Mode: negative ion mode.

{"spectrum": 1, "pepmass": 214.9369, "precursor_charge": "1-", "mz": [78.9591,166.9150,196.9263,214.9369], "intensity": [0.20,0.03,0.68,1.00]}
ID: Reads as inorganic or metal-containing ion. RT = 726 s CE 40.

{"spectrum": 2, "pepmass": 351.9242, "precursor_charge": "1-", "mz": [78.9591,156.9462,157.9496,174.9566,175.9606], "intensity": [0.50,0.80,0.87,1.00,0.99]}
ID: Reads as inorganic or metal-containing ion. RT = 726 s CE 40.

{"spectrum": 3, "pepmass": 174.9567, "mz": [78.9590,156.9462,174.9568], "intensity": [0.48,1.00,0.23], "assignment": ["O3P- metaphosphate","CH3O5P2- loss of H2O","CH5O6P2- (precursor)"]}
ID: [M-H]- of CH6O6P2, probably Medronic acid, O=P(O)(O)CP(=O)(O)O. RT = 727 s CE 40.
Structure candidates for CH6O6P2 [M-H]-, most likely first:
0.81 Medronic acid, O=P(O)(O)CP(=O)(O)O
0.19 something else

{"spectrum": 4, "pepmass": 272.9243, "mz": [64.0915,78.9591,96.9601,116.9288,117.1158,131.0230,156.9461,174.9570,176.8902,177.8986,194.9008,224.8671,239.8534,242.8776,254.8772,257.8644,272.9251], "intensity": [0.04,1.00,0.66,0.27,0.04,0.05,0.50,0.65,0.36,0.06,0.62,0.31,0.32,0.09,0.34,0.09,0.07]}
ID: Reads as inorganic or metal-containing ion. The spectrum may be mixed. RT = 727 s CE 40.

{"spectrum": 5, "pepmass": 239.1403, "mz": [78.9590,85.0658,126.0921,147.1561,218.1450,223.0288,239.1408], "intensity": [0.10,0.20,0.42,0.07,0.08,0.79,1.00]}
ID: Best ion formula, uncertain: C12H19N2O3-. RT = 727 s CE 40.

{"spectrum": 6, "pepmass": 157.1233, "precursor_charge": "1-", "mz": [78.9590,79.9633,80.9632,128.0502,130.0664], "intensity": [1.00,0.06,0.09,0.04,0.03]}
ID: Best ion formula, uncertain: C9H17O2-. Much of the strong signal is not assigned to this ion. The spectrum may be mixed. RT = 728 s CE 40.

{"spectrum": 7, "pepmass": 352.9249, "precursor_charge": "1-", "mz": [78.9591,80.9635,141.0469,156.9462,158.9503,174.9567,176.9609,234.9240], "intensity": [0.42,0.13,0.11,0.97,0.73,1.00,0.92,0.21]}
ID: Reads as inorganic or metal-containing ion. RT = 728 s CE 40.

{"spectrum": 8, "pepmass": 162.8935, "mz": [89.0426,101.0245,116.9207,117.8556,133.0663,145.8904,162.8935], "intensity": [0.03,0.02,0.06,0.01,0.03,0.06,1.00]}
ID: Reads as inorganic or metal-containing ion. A better scan would help confirm this. The spectrum may be mixed. RT = 728 s CE 40.

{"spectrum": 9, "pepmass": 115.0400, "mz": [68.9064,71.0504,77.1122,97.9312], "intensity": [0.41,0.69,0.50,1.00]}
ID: C5H7O3-; most likely C5H8O3 as [M-H]-. No structure assigned. The spectrum may be mixed. RT = 729 s CE 40.

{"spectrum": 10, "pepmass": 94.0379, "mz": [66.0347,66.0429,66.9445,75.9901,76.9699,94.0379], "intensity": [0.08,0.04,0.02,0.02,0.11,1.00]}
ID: Losses from the precursor: CO to 66.0429. No formula scored well. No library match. RT = 729 s CE 40.

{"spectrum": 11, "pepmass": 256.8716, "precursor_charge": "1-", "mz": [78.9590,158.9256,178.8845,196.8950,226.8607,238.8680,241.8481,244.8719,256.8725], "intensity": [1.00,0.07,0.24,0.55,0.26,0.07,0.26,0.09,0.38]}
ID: Reads as inorganic or metal-containing ion. RT = 729 s CE 40.

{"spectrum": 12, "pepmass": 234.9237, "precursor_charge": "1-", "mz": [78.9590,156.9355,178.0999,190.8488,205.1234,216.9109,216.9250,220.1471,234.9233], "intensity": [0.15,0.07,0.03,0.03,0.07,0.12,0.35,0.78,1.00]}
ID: Reads as inorganic or metal-containing ion. The spectrum may be mixed. RT = 729 s CE 40.

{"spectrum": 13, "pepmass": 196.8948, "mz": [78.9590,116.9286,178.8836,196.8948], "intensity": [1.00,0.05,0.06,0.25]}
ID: Reads as inorganic or metal-containing ion. The spectrum may be mixed. RT = 730 s CE 40.

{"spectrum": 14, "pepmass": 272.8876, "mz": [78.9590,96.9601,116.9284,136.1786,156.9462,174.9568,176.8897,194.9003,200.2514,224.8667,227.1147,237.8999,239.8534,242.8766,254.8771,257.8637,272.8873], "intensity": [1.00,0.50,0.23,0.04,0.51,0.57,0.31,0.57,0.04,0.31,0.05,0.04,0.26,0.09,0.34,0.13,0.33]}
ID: Reads as inorganic or metal-containing ion. RT = 730 s CE 40.

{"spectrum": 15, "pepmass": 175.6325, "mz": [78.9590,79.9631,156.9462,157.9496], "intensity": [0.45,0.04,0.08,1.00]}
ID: Reads as inorganic or metal-containing ion. The spectrum may be mixed. RT = 731 s CE 40.

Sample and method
Acquired on: Thermo Q Exactive HF-X Orbitrap
Study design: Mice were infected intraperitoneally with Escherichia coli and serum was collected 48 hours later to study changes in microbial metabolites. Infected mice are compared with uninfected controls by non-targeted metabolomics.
Sample metadata: method: negative ion data-dependent MS/MS; run type: pooled QC; chromatography: HILIC; SeQuant ZIC- pHILIC (150 x 2.1mm,5um); material: Blood (serum)
Project: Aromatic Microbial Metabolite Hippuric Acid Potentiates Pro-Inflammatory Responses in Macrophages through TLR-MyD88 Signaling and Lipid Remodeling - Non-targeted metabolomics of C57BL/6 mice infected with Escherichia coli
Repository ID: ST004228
